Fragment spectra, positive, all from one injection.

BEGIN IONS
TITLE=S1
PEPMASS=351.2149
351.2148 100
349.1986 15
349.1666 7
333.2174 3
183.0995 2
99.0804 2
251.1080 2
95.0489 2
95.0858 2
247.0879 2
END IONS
Best ion formula, uncertain: C18H32NaO5+. A better scan would help confirm this. tR 3.4 min.

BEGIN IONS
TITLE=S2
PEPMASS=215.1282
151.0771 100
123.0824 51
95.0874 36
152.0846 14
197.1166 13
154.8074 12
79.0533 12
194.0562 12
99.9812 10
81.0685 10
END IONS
Ion formula C11H19O4+; adduct and structure open. A better scan would help confirm this. Much of the strong signal is not assigned to this ion. tR 3.3 min.

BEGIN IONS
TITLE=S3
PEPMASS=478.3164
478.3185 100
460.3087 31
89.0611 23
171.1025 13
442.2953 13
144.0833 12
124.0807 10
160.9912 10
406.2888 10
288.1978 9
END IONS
Ion formula C27H44NO6+; adduct and structure open. A better scan would help confirm this. tR 3.3 min.

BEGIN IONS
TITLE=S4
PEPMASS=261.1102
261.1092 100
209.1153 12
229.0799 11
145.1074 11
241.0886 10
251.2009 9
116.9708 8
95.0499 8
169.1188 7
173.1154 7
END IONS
Best ion formula, uncertain: C13H18NaO4+. Another ion of the same compound would help confirm this. tR 3.3 min.

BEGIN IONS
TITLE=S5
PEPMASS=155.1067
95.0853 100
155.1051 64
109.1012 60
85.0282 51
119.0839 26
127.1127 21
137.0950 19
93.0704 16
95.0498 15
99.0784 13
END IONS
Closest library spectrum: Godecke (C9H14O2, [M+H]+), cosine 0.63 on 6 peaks; too weak to name it. Candidate ion formulas, none certain: C9H15O2+ (score 0.86, explains 34%). Assuming C9H15O2+: main product ions: 127.1127 C8H15O+, 109.1012 C8H13+, 95.0853 C7H11+, 95.0498 C6H7O+, 93.0704 C7H9+, 85.0282 C4H5O2+. Mass differences fit H2O to 137.0950, CO to 127.1127, CH2O2 to 109.1012, C2H4O2 to 95.0853. tR 3.4 min.

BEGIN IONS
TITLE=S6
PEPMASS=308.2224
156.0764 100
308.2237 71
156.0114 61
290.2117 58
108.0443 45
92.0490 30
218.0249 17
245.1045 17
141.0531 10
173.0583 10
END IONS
Likely formula C18H29NO3 ([M+H]+, ion C18H30NO3+). tR 3.2 min.

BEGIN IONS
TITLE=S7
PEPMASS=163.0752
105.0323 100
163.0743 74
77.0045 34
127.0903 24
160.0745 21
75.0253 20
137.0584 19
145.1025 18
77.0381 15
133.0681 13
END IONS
Ion formula C10H11O2+; adduct and structure open. A better scan would help confirm this. tR 3.4 min.

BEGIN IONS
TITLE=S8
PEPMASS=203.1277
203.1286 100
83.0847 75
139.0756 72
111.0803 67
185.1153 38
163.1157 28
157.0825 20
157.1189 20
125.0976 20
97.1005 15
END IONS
Best ion formula, uncertain: C10H19O4+. tR 3.4 min.
Candidates for C10H18O4 [M+H]+, with the chance of each: 8-ethoxy-8-oxooctanoic acid, CCOC(=O)CCCCCCC(=O)O (15%); none of these (85%)
Peak assignments: 83.0847 C6H11+; 97.1005 C7H13+; 111.0803 C7H11O+ (C3H8O3 lost); 139.0756 C8H11O2+ (C2H8O2 lost); 203.1286 C10H19O4+ precursor

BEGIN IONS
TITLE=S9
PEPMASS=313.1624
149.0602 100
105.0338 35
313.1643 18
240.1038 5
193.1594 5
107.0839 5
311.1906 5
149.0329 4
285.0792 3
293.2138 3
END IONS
Best ion formula, uncertain: C14H26NaO6+. Another ion of the same compound would help confirm this. tR 3.4 min.
Peak assignments: 105.0338 C7H5O+; 149.0602 C9H9O2+; 193.1594 C13H21O+; 313.1643 C14H26NaO6+ precursor

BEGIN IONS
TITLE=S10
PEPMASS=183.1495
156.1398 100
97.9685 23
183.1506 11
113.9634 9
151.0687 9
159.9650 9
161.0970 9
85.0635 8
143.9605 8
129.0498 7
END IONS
Ion formula C10H19N2O+; adduct and structure open. A better scan would help confirm this. tR 3.2 min.

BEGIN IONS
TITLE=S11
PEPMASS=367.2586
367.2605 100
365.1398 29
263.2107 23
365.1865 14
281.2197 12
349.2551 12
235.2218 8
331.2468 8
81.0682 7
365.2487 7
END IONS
Best ion formula, uncertain: C20H35N2O4+. A better scan would help confirm this. tR 3.2 min.

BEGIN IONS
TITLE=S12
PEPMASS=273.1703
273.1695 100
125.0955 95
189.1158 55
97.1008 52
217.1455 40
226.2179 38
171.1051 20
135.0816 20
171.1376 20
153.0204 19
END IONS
Ion formula C14H25O5+; adduct and structure open. A better scan would help confirm this. tR 3.4 min.

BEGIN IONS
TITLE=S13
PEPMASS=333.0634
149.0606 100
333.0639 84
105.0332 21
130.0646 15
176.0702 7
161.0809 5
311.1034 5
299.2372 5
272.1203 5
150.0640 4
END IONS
[M+Na]+ of C12H14N4O4S; best candidate, uncertain: Sulfadimethoxine, COc1cc(NS(=O)(=O)c2ccc(N)cc2)nc(OC)n1. Likely class: Benzene and substituted derivatives. Another ion of the same compound would help confirm this. tR 3.2 min.
Peak assignments: 105.0332 C7H5O+; 130.0646 C9H8N+; 149.0606 C9H9O2+; 176.0702 C10H10NO2+; 333.0639 C12H14N4NaO4S+ precursor

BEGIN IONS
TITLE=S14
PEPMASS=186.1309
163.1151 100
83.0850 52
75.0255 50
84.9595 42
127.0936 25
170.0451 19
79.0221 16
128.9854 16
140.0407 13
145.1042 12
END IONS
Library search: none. No confident formula. tR 3.4 min.

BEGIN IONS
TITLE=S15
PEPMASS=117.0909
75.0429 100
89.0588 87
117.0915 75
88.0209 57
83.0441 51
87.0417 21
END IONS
Ion formula C6H13O2+; adduct and structure open. A better scan would help confirm this. tR 3.3 min.

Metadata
Source: Homo sapiens
Acquired on: maXis
Study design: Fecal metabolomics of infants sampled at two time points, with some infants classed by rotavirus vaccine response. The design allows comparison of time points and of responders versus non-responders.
Extract: ethanol extraction
Recent antibiotic use: <1 week
Material: stool
Data set: CMI - UVA Fecal Metabolomics 10.11.2018
MassIVE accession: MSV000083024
